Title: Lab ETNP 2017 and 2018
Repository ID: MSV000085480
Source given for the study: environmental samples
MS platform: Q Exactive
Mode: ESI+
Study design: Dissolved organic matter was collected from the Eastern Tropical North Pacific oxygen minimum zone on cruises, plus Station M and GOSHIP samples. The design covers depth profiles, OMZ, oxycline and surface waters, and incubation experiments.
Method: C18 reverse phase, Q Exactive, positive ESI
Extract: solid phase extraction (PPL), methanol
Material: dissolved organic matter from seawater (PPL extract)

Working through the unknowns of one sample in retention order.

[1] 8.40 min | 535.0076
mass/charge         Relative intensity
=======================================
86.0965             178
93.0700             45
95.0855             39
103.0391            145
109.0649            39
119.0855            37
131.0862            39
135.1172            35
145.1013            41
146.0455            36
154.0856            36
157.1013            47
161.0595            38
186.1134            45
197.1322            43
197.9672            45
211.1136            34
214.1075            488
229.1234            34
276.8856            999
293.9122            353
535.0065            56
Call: Low-mass fragments fit 103.0391 C4H7O3+, 86.0965 C5H12N+.

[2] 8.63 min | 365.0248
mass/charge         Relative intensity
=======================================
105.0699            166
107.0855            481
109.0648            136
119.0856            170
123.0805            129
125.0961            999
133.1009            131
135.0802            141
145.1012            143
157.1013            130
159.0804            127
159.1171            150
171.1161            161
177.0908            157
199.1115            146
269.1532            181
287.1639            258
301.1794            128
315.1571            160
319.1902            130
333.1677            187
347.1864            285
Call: Low-mass fragments fit 159.1171 C12H15+, 157.1013 C12H13+, 145.1012 C11H13+, 135.0802 C9H11O+, 133.1009 C10H13+, 125.0961 C8H13O+, 123.0805 C8H11O+, 119.0856 C9H11+, 109.0648 C7H9O+, 107.0855 C8H11+, 105.0699 C8H9+.

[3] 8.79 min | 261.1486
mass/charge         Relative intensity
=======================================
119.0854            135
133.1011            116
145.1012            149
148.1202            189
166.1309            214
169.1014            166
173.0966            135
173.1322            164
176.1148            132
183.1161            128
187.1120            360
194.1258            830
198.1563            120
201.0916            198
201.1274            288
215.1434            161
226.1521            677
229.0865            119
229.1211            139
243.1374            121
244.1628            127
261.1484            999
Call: The ion is C16H21O3+. Confidence 1.00.
Assigned peaks: 119.0854 = C9H11+ | 133.1011 = C10H13+ | 145.1012 = C11H13+ | 169.1014 = C13H13+ loss of C3H8O3 | 173.0966 = C12H13O+ loss of C4H8O2 | 173.1322 = C13H17+ loss of C3H4O3 | 183.1161 = C14H15+ loss of C2H6O3 | 187.1120 = C13H15O+ loss of C3H6O2 | 201.0916 = C13H13O2+ loss of C3H8O | 201.1274 = C14H17O+ loss of C2H4O2 | 215.1434 = C15H19O+ loss of CH2O2 | 243.1374 = C16H19O2+ loss of H2O | 261.1484 = C16H21O3+ precursor

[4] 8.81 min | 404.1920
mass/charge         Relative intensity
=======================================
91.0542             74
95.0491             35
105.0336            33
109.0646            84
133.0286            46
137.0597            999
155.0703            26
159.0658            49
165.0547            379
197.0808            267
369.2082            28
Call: Best ion formula, uncertain: C18H30NO9+. Confidence 0.56.
Assigned peaks: 91.0542 = C7H7+ | 109.0646 = C7H9O+ | 133.0286 = C8H5O2+ | 137.0597 = C8H9O2+ | 159.0658 = C7H11O4+ | 165.0547 = C9H9O3+ | 197.0808 = C10H13O4+

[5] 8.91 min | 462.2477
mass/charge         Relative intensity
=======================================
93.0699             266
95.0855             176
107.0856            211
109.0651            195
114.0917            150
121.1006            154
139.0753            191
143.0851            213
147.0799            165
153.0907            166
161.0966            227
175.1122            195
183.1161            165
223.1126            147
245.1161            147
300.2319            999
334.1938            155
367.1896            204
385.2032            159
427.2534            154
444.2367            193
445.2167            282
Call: Best ion formula, uncertain: C25H36NO7+. A better scan would help confirm this. Confidence 0.78.
Ranked candidates for C25H35NO7 [M+H]+: iso-Lankacidinol, CC1=CCC(O)C=CC(C)=CC(NC(=O)C(C)O)C2(C)C(=O)OC(CC(O)C=C1)C(C)C2=O (15%) | none of these (85%)
Assigned peaks: 93.0699 = C7H9+ | 95.0855 = C7H11+ | 107.0856 = C8H11+ | 109.0651 = C7H9O+ | 114.0917 = C6H12NO+ | 121.1006 = C9H13+ | 139.0753 = C8H11O2+ | 143.0851 = C11H11+ | 147.0799 = C10H11O+ | 153.0907 = C9H13O2+ | 161.0966 = C11H13O+ | 175.1122 = C12H15O+ | 183.1161 = C14H15+ | 223.1126 = C16H15O+ | 300.2319 = C20H30NO+ | 334.1938 = C23H26O2+• | 367.1896 = C23H27O4+ loss of C2H9NO3 | 444.2367 = C25H34NO6+ loss of H2O

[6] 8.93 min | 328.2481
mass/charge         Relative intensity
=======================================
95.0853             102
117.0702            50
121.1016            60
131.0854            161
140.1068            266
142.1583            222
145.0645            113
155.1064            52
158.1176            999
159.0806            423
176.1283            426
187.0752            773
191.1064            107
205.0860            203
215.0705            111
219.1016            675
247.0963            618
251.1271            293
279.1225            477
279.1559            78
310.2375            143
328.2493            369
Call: Likely CC(C)CC1NC(=O)CCCCCCCC(C)OC(=O)CC1O or a close isomer (C18H33NO4, [M+H]+).

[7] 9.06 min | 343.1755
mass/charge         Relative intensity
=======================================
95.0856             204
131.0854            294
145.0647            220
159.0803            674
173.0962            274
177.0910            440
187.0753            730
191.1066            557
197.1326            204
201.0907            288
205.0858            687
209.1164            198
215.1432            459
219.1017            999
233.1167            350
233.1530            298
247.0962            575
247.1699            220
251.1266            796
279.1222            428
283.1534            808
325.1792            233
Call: Likely formula C17H26O7 ([M+H]+, ion C17H27O7+). Confidence 0.90.
Assigned peaks: 95.0856 = C7H11+ | 131.0854 = C10H11+ | 145.0647 = C10H9O+ | 159.0803 = C11H11O+ | 173.0962 = C12H13O+ | 177.0910 = C11H13O2+ | 187.0753 = C12H11O2+ | 191.1066 = C12H15O2+ | 197.1326 = C15H17+ | 209.1164 = C12H17O3+ | 215.1432 = C15H19O+ | 233.1167 = C14H17O3+ | 233.1530 = C15H21O2+ | 247.0962 = C14H15O4+ loss of C3H12O3 | 247.1699 = C16H23O2+ loss of CH4O5 | 279.1222 = C15H19O5+ loss of C2H8O2 | 283.1534 = C15H23O5+ loss of C2H4O2

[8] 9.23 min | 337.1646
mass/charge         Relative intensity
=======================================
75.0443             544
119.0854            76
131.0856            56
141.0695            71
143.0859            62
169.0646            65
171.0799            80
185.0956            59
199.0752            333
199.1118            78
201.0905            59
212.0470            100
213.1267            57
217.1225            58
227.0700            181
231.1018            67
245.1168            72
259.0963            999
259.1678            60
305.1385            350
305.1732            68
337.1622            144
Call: Likely formula C18H24O6 ([M+H]+, ion C18H25O6+). Confidence 0.85.
Assigned peaks: 75.0443 = C3H7O2+ | 119.0854 = C9H11+ | 131.0856 = C10H11+ | 141.0695 = C11H9+ | 143.0859 = C11H11+ | 169.0646 = C12H9O+ | 171.0799 = C12H11O+ | 185.0956 = C13H13O+ | 199.1118 = C14H15O+ | 201.0905 = C13H13O2+ | 213.1267 = C15H17O+ | 217.1225 = C14H17O2+ | 231.1018 = C14H15O3+ | 245.1168 = C15H17O3+ loss of C3H8O3 | 259.0963 = C15H15O4+ loss of C3H10O2 | 305.1385 = C17H21O5+ loss of CH4O | 337.1622 = C18H25O6+ precursor
